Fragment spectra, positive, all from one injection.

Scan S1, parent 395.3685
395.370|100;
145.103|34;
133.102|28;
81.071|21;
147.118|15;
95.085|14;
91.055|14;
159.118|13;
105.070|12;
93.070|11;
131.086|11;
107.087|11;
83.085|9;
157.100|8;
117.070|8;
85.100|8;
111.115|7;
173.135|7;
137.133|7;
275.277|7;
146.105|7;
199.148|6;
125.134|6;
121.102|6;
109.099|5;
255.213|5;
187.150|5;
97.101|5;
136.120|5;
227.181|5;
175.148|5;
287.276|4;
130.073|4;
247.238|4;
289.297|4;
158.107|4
Likely formula C29H50O2 ([M+H-2H2O]+, ion C29H47+). Likely class: Steroids and steroid derivatives. Retention time: 485 s.
Fragment ions: 81.071 C6H9+; 83.085 C6H11+; 85.100 C6H13+; 91.055 C7H7+; 93.070 C7H9+; 95.085 C7H11+; 97.101 C7H13+; 105.070 C8H9+; 107.087 C8H11+; 117.070 C9H9+; 121.102 C9H13+; 125.134 C9H17+; 131.086 C10H11+; 133.102 C10H13+; 137.133 C10H17+; 145.103 C11H13+; 147.118 C11H15+; 159.118 C12H15+; 175.148 C13H19+; 187.150 C14H19+; 199.148 C15H19+; 227.181 C17H23+; 255.213 C19H27+; 287.276 C21H35+; 395.370 C29H47+ (precursor)

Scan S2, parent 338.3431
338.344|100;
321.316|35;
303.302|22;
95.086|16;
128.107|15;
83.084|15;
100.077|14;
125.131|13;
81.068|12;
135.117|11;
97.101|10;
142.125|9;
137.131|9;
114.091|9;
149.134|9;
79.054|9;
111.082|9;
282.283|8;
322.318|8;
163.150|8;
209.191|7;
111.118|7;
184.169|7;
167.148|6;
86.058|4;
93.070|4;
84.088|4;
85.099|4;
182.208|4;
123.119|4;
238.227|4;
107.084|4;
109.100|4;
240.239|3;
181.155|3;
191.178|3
Tentatively the lipid FA 22:1 amide (C22H43NO, [M+H]+). Retention time: 486 s.
Fragment ions: 79.054 C6H7+; 93.070 C7H9+; 95.086 C7H11+; 97.101 C7H13+; 100.077 C5H10NO+; 111.082 C7H11O+; 111.118 C8H15+; 114.091 C6H12NO+; 123.119 C9H15+; 128.107 C7H14NO+; 135.117 C10H15+; 149.134 C11H17+; 163.150 C12H19+; 184.169 C11H22NO+; 209.191 C14H25O+; 321.316 C22H41O+ (NH3 lost); 338.344 C22H44NO+ (precursor)

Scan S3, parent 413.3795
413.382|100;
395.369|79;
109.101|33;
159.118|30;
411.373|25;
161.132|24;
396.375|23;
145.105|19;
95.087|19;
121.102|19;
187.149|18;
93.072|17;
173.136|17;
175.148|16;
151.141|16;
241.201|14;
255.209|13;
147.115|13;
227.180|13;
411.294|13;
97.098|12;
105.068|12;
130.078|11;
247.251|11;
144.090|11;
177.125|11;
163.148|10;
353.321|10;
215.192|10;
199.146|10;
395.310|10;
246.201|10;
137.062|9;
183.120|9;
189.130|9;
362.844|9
Ion formula C29H49O+; adduct and structure open. Retention time: 488 s.

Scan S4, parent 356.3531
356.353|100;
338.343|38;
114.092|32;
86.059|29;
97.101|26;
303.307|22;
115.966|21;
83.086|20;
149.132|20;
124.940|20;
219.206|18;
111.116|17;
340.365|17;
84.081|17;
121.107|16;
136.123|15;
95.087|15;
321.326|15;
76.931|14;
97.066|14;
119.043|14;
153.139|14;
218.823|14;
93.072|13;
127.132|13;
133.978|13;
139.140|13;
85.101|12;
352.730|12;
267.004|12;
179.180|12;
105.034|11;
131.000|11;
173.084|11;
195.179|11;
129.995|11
Tentative composition C22H46NO2+. Retention time: 488 s.

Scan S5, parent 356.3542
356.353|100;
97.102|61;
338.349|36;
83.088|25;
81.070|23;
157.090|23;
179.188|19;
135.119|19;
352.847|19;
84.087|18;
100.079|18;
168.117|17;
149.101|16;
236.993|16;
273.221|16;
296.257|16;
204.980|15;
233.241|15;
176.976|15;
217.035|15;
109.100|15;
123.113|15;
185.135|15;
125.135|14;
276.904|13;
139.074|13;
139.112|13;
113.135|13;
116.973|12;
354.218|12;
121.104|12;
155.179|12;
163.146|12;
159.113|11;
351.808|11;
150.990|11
Tentative composition C22H46NO2+. Much of the strong signal is not assigned to this ion. Retention time: 489 s.

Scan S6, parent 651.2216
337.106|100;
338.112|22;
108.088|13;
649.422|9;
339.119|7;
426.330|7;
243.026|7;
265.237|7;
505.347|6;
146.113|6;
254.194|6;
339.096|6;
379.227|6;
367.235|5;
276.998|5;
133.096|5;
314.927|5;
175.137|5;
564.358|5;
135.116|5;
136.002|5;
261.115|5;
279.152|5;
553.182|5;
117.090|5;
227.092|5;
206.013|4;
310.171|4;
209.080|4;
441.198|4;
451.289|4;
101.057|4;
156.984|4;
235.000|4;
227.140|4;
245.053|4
Tentative composition C36H36NaO10+. Retention time: 489 s.
Fragment ions: 227.092 C11H15O5+; 227.140 C14H20NaO+; 261.115 C15H17O4+; 553.182 C31H30NaO8+ (C5H6O2 lost)

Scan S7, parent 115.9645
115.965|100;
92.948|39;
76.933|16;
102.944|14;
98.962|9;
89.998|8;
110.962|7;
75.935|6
Reads as inorganic or metal-containing ion. Retention time: 490 s.

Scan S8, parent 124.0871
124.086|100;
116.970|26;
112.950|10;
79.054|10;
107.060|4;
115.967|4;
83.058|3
Ion formula C6H10N3+; adduct and structure open. This scan alone may not settle the call. Retention time: 490 s.

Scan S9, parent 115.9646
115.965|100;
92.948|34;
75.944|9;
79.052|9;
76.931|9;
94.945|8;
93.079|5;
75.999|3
Reads as inorganic or metal-containing ion. Retention time: 491 s.

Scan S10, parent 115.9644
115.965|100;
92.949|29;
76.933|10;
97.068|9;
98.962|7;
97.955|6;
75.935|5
Reads as inorganic or metal-containing ion. Retention time: 492 s.

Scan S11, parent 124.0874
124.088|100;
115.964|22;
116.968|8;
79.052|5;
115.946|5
Tentative composition C6H10N3+. Retention time: 492 s.

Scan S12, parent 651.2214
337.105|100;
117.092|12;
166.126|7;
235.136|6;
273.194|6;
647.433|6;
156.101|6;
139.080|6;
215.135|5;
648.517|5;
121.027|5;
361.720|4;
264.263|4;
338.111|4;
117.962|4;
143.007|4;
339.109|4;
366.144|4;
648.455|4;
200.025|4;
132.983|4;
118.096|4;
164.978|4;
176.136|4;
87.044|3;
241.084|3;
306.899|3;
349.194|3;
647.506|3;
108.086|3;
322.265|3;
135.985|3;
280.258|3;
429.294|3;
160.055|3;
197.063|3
Tentative composition C36H36NaO10+. Retention time: 493 s.
Fragment ions: 117.092 C6H13O2+; 121.027 C5H6NaO2+

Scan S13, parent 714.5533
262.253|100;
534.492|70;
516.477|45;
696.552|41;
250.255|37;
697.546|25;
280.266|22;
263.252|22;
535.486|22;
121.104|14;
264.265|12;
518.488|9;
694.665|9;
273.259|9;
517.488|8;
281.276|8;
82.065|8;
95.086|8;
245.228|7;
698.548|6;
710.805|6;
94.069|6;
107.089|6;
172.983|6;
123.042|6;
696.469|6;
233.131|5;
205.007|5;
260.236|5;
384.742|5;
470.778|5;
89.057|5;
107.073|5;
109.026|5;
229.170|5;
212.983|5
Tentatively the lipid HexCer 34:2;O3 (C40H75NO9, [M+H]+). Retention time: 495 s.
Fragment ions: 82.065 C5H8N+; 95.086 C7H11+; 245.228 C18H29+; 250.255 C17H32N+; 262.253 C18H32N+; 273.259 C20H33+; 280.266 C18H34NO+; 516.477 C34H62NO2+; 534.492 C34H64NO3+; 535.486 C38H63O+

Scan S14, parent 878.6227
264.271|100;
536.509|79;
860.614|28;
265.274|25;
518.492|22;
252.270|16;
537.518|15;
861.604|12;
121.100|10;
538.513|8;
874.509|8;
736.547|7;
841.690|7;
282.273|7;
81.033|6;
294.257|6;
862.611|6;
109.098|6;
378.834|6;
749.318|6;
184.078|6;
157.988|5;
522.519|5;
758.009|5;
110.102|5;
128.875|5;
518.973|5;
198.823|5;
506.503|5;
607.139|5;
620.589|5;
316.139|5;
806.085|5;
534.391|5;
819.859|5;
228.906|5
Tentatively the lipid Hex2Cer 34:1;O3 (C46H87NO14, [M+H]+). This scan alone may not settle the call. Retention time: 495 s.
Fragment ions: 81.033 C5H5O+; 252.270 C17H34N+; 264.271 C18H34N+; 316.139 C14H22NO7+; 518.492 C34H64NO2+; 536.509 C34H66NO3+; 860.614 C46H86NO13+ (H2O lost)

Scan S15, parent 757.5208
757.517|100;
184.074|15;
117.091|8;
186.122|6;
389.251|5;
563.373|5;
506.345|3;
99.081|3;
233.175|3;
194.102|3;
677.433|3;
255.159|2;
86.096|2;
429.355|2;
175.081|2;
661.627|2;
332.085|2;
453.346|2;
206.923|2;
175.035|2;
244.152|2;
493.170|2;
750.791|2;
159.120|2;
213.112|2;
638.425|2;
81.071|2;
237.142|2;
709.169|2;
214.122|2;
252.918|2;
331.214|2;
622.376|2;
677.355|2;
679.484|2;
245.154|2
Low-mass fragments fit 86.096 C5H12N+, 81.071 C6H9+. Retention time: 496 s.

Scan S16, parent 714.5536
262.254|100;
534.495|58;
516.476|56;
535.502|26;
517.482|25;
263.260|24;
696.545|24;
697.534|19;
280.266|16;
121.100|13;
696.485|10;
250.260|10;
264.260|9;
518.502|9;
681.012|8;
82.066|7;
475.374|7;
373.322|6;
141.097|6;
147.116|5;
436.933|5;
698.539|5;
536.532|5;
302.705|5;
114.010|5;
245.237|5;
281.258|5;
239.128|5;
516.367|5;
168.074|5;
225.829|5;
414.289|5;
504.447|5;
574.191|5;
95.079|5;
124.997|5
Tentatively the lipid HexCer 34:2;O3 (C40H75NO9, [M+H]+). Retention time: 498 s.
Fragment ions: 82.066 C5H8N+; 121.100 C9H13+; 147.116 C11H15+; 239.128 C13H19O4+; 262.254 C18H32N+; 280.266 C18H34NO+; 414.289 C22H40NO6+; 696.545 C40H74NO8+ (H2O lost)

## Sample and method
Species: Homo sapiens
Acquired on: maXis
Clinical group: rotavirus vaccine non-responder
Material: stool
Recent antibiotic use: <1 month
Extract: ethanol extraction
Project: CMI - UVA Fecal Metabolomics 10.11.2018
MassIVE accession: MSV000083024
